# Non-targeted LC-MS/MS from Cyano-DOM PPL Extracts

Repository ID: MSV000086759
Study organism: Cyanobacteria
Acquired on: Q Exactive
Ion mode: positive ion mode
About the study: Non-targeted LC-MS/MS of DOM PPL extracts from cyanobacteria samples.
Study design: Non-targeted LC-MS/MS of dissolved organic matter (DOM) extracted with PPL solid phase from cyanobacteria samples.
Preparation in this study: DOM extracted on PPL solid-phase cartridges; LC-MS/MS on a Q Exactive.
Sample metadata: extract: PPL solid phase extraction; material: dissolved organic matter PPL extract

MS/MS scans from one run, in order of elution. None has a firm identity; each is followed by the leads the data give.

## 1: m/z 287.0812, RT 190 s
**above 50% of base peak** 177.067 [C7H14O3P+ from *CC1(CC)COP(C)(=O)OC1]
**10-50%** 287.081 [precursor] / 99.081 [C6H11O+] / 97.005 [CH6O3P+] / 81.070 [C6H9+]
**below 10%** 135.021 [C4H8O3P+] / 111.021 [C2H8O3P+] / 79.054
Call: [M+H]+ of C9H20O6P2, probably CCC1(COP(C)(=O)OC)COP(C)(=O)OC1. Likely class: Organooxygen compounds.
Candidates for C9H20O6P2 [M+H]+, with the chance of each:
- CCC1(COP(C)(=O)OC)COP(C)(=O)OC1 0.78
- none of these 0.22

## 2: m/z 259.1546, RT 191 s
**above 50% of base peak** 183.101 [C10H15O3+ (loss of C3H8O2)] / 123.081 [C8H11O+] / 103.039 [C4H7O3+] / 101.060 [C5H9O2+]
**10-50%** 155.070 [C8H11O3+] / 153.091 [C9H13O2+] / 141.091 [C8H13O2+] / 139.112 [C9H15O+] / 121.101 [C9H13+] / 109.065 [C7H9O+] / 107.086 [C8H11+] / 97.065 [C6H9O+] / 95.086 [C7H11+]
**below 10%** 119.086 [C9H11+]
Call: Ion formula probably C13H23O5+.

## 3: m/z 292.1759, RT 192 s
**above 50% of base peak** 257.138 [C13H21O5+ (loss of H2O + NH3)] / 239.128 [C13H19O4+ (loss of 2 H2O + NH3)] / 211.133 [C12H19O3+ (loss of CH7NO3)] / 193.122 [C12H17O2+ (loss of CH9NO4)] / 169.086 / 113.060 [C6H9O2+] / 111.081 [C7H11O+]
**10-50%** 153.091 [C9H13O2+] / 151.112 [C10H15O+] / 131.070 [C6H11O3+] / 109.065 [C7H9O+] / 101.060 [C5H9O2+] / 97.065 [C6H9O+] / 93.070 [C7H9+]
Call: C13H26NO6+; most likely C13H22O6 as [M+NH4]+. No structure assigned.

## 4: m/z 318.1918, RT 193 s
**above 50% of base peak** 301.129 / 283.118 / 195.101 / 97.102 [C7H13+]
**10-50%** 255.123 [C13H19O5+ (loss of C2H9NO)] / 241.107 [C12H17O5+ (loss of C3H11NO)] / 237.112 [C13H17O4+ (loss of C2H11NO2)] / 197.081 / 183.101 [C10H15O3+] / 125.060 [C7H9O2+] / 121.101 [C9H13+] / 111.081 [C7H11O+] / 103.039 [C4H7O3+] / 101.060 [C5H9O2+]
Call: C15H28NO6+; most likely C15H24O6 as [M+NH4]+. No structure assigned.

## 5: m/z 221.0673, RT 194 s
**above 50% of base peak** 221.067 [precursor] / 203.056 [C9H7N4O2+ (loss of H2O)]
**10-50%** 186.030 / 175.112 / 168.110 / 161.096 / 160.051 [C8H6N3O+ (loss of CH3NO2)]
**below 10%** 203.106 / 186.121 / 179.106 / 165.041 [C6H5N4O2+ (loss of C3H4O)] / 162.100 / 133.101 / 132.056 [C7H6N3+ (loss of C2H3NO3)]
Call: Tentatively 6-propionylpteridine-2,4(1H,3H)-dione, CCC(=O)c1cnc2[nH]c(=O)[nH]c(=O)c2n1 (C9H8N4O3, [M+H]+). Likely class: Pteridines and derivatives.
Candidates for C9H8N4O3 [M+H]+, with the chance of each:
- 6-propionylpteridine-2,4(1H,3H)-dione, CCC(=O)c1cnc2[nH]c(=O)[nH]c(=O)c2n1 0.50
- none of these 0.50

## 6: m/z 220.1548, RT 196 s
**above 50% of base peak** 167.107 [C10H15O2+ (loss of 2 H2O + NH3)] / 161.096
**10-50%** 185.117 [C10H17O3+ (loss of H2O + NH3)] / 149.096 [C10H13O+ (loss of H9NO3)] / 139.112 [C9H15O+ (loss of CH7NO3)] / 123.081 [C8H11O+ (loss of C2H11NO3)] / 121.101 [C9H13+ (loss of CH9NO4)] / 97.065 [C6H9O+] / 58.065
**below 10%** 203.127 [C10H19O4+ (loss of NH3)] / 185.081 / 143.070 [C7H11O3+ (loss of C3H11NO)] / 129.091 [C7H13O2+ (loss of C3H9NO2)] / 125.060 [C7H9O2+ (loss of C3H13NO2)]
Call: C10H22NO4+; most likely C10H18O4 as [M+NH4]+. No structure assigned.

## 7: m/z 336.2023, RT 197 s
**above 50% of base peak** 169.086 [C9H13O3+] / 101.060 [C5H9O2+]
**10-50%** 139.075 [C8H11O2+] / 127.075 [C7H11O2+] / 125.060 [C7H9O2+] / 123.081 [C8H11O+] / 115.076 [C6H11O2+] / 111.044 [C6H7O2+] / 109.065 [C7H9O+] / 97.065 [C6H9O+]
**below 10%** 251.128 [C14H19O4+ (loss of CH11NO3)] / 155.107 [C9H15O2+] / 73.065 [C4H9O+] / 59.049 [C3H7O+]
Call: C15H30NO7+; most likely C15H26O7 as [M+NH4]+. No structure assigned.

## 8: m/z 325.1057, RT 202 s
**above 50% of base peak** 127.075 [C7H11O2+]
**10-50%** 325.103 [precursor] / 219.121 / 157.086 [C8H13O3+] / 151.096 [C6H15O4+] / 133.086 [C6H13O3+] / 125.060 [C7H9O2+] / 123.081 [C8H11O+] / 113.060 [C6H9O2+] / 111.081 [C7H11O+] / 109.065 [C7H9O+] / 99.044 [C5H7O2+] / 97.065 [C6H9O+] / 89.060 [C4H9O2+]
Call: Ion formula probably C14H22KO6+. This ion alone may not settle the call.
